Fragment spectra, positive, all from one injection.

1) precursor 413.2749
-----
395.1517(58)
395.1259(22)
377.1294(21)
298.2122(290) <C15H28N3O3+ loss of C5H9NO2>
270.1705(24)
253.1972(35)
253.1847(40)
253.1675(29)
245.0978(141)
229.1526(409)
220.1256(21)
185.1278(798) <C9H17N2O2+>
183.1557(29)
157.1337(999) <C8H17N2O+>
155.1152(41)
116.0723(293)
86.0978(837)
70.0672(168)
69.0743(30)
-----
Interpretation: Best ion formula, uncertain: C20H37N4O5+. This ion alone may not settle the call. Confidence 0.54. Eluted at 11.6 min.

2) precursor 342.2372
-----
292.0700(20)
266.0914(65)
265.0640(27)
238.1008(36)
236.0761(29)
223.0726(46)
222.0625(39)
199.1407(53)
178.0740(22)
171.1488(203) <C9H19N2O+ loss of C8H13NO3>
166.0726(29)
150.0565(23)
144.1025(999) <C7H14NO2+ loss of C10H18N2O2>
116.0682(28)
72.0828(317)
70.0676(341)
55.0575(43)
-----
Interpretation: Likely formula C17H31N3O4 ([M+H]+, ion C17H32N3O4+). Confidence 0.79. Eluted at 11.4 min.

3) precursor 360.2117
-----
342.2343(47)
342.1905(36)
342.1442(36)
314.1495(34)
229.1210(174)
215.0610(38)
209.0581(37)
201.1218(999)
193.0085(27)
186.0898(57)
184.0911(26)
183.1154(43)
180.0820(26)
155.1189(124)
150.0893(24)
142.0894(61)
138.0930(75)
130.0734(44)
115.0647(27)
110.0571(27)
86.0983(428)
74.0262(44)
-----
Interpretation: Composition C16H30N3O6+; not identified further. This scan alone may not settle the call. Eluted at 11.6 min.

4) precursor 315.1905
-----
269.1232(27)
239.0812(25)
237.0909(25)
210.0796(24)
195.9814(23)
183.0843(22)
163.1085(21)
158.1080(41)
156.0997(41)
155.0635(20)
145.0998(20)
144.1022(999) <C7H14NO2+ loss of C8H13NO3>
105.0689(21)
102.0559(21)
98.0959(115) <C6H12N+>
76.0424(52)
70.0672(270)
69.0743(147)
56.0549(20)
-----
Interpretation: Likely formula C15H26N2O5 ([M+H]+, ion C15H27N2O5+). Class: Carboxylic acids and derivatives. Confidence 0.87. Eluted at 11.5 min.

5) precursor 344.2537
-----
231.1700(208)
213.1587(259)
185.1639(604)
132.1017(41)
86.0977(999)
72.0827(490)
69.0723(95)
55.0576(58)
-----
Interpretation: Best ion formula, uncertain: C17H34N3O4+. The call may need more than this one scan. Eluted at 11.5 min.

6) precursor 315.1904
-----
297.1149(28)
237.0865(34)
227.1184(25)
199.0805(23)
195.0923(23)
170.0971(21)
170.0717(53)
156.1043(89)
152.0694(27)
149.1046(47)
144.1011(999) <C7H14NO2+ loss of C8H13NO3>
116.0679(35)
98.0975(100) <C6H12N+>
86.0934(25)
76.0387(21)
70.0669(200)
69.0712(88)
67.0569(20)
56.0540(25)
-----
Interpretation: Likely formula C15H26N2O5 ([M+H]+, ion C15H27N2O5+). Confidence 0.87. Eluted at 11.4 min.

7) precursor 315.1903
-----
223.0880(23)
144.1010(999) <C7H14NO2+ loss of C8H13NO3>
98.0967(125) <C6H12N+>
76.0408(55)
70.0672(263)
69.0719(133)
-----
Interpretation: Likely formula C15H26N2O5 ([M+H]+, ion C15H27N2O5+). Confidence 0.89. Eluted at 11.6 min.

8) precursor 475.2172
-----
457.2042(80)
457.1941(34)
342.1492(59)
314.1581(47)
314.1381(47) <C18H20NO4+ loss of C5H11N3O3>
299.0922(37)
263.1422(238) <C19H19O+>
259.1317(69)
213.0870(31)
195.0759(82) <C9H11N2O3+>
188.1467(29)
167.0783(62)
158.1009(60)
140.0658(51)
139.0816(69)
120.0818(999) <C8H10N+>
116.0720(659)
110.0693(34)
103.0526(46)
74.0644(69)
72.0856(41)
70.0680(235)
-----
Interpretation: Likely formula C23H30N4O7 ([M+H]+, ion C23H31N4O7+). Confidence 0.75. Eluted at 11.5 min.
Ranked candidates for C23H32N4O8 [M+H-H2O]+: 0.13 CC(O)C(NC(=O)C(N)CCC(=O)O)C(=O)NC(Cc1ccccc1)C(=O)N1CCCC1C(=O)O (in silico); 0.87 something else

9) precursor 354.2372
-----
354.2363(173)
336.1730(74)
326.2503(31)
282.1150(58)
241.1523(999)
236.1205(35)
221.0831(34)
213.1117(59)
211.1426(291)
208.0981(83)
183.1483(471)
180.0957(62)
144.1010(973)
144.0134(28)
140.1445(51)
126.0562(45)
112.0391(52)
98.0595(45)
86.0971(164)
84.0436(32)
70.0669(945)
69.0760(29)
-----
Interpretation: Fragments with one fitting formula: 140.1445 C9H18N+, 112.0391 C5H6NO2+, 86.0971 C5H12N+. Often a marker: 86.0971 (leucine or isoleucine immonium); isomers are possible. Eluted at 11.6 min.

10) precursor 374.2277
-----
374.2275(143) <precursor>
356.1194(112)
328.1584(71)
328.1310(71)
268.9980(113)
256.0635(79)
249.0698(86)
245.1863(216) <C12H25N2O3+ loss of C5H7NO3>
243.1406(146)
243.1260(115) <C15H17NO2+•>
224.1008(74)
215.1395(999) <C10H19N2O3+ loss of C7H13NO3>
208.0661(78)
189.1232(122) <C8H17N2O3+ loss of C9H15NO3>
158.1187(223) <C8H16NO2+>
126.0714(100)
102.0556(636) <C4H8NO2+>
86.0966(778) <C5H12N+>
84.0497(68)
72.0831(138)
70.0675(70)
56.0517(169)
-----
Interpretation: Best ion formula, uncertain: C17H32N3O6+. Confidence 0.79. Eluted at 11.5 min.
Ranked candidates for C17H31N3O6 [M+H]+: 0.08 Ile-Glu-Ile, CCC(C)C(N)C(=O)NC(CCC(=O)O)C(=O)NC(C(=O)O)C(C)CC; 0.06 Leu-Glu-Ile, CCC(C)C(NC(=O)C(CCC(=O)O)NC(=O)C(N)CC(C)C)C(=O)O; 0.05 Glu-Leu-Ile, CCC(C)C(NC(=O)C(CC(C)C)NC(=O)C(N)CCC(=O)O)C(=O)O; 0.05 Leu-Glu-Leu, CC(C)CC(N)C(=O)NC(CCC(=O)O)C(=O)NC(CC(C)C)C(=O)O; 0.76 something else

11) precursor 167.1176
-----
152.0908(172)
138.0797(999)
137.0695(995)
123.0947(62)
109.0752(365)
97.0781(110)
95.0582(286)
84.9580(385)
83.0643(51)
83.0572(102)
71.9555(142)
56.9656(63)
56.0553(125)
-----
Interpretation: Composition C9H15N2O+; not identified further. This scan alone may not settle the call. Eluted at 11.5 min.

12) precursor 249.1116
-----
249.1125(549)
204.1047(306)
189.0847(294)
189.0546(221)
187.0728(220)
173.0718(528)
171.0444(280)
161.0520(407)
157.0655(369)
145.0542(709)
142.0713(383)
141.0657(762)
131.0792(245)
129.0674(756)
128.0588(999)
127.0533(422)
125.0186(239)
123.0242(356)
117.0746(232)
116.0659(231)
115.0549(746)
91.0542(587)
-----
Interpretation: Fragments with one fitting formula: 141.0657 C6H9N2O2+, 115.0549 C9H7+, 91.0542 C7H7+. Often a marker: 91.0542 (benzyl or tropylium); isomers are possible. Eluted at 11.6 min.

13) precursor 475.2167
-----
457.2026(61)
411.1786(29)
360.1444(31)
344.1671(27)
342.1517(86)
332.1680(69)
314.1440(102)
298.1071(31)
263.1384(407) <C14H19N2O3+>
242.0787(72)
213.0852(50)
203.1017(31)
195.0732(115) <C4H11N4O5+>
185.0902(66)
167.0844(60) <C13H11+>
150.0552(40)
140.0710(123) <C7H10NO2+>
120.0805(999) <C8H10N+>
116.0711(814) <C5H10NO2+>
103.0541(76) <C8H7+>
84.0465(48)
70.0675(274)
-----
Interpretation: Likely formula C23H30N4O7 ([M+H]+, ion C23H31N4O7+). Confidence 0.75. Eluted at 11.6 min.
Ranked candidates for C23H32N4O8 [M+H-H2O]+: 0.13 CC(O)C(NC(=O)C(N)CCC(=O)O)C(=O)NC(Cc1ccccc1)C(=O)N1CCCC1C(=O)O (in silico); 0.87 something else

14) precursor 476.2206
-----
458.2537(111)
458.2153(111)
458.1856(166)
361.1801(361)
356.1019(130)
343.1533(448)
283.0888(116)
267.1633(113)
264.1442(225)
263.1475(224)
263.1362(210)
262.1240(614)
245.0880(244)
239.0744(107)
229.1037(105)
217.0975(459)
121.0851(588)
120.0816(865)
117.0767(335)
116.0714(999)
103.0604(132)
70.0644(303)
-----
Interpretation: Fragments with one fitting formula: 121.0851 C5H13O3+, 120.0816 C8H10N+, 116.0714 C5H10NO2+, 70.0644 C4H8N+. Often a marker: 120.0816 (phenylalanine immonium), 70.0644 (proline immonium); isomers are possible. Eluted at 11.6 min.

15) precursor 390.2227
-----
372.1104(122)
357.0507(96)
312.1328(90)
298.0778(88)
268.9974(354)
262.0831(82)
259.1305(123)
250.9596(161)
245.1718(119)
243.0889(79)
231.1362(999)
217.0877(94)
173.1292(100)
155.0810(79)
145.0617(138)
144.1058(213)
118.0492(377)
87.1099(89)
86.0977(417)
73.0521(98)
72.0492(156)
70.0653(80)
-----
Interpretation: Composition C17H32N3O7+; not identified further. This scan alone may not settle the call. Eluted at 11.4 min.

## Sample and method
Source given for the study: vinegar
Instrument: Agilent 5977B,  TripleTOF5600
Material: commercial vinegar
Study: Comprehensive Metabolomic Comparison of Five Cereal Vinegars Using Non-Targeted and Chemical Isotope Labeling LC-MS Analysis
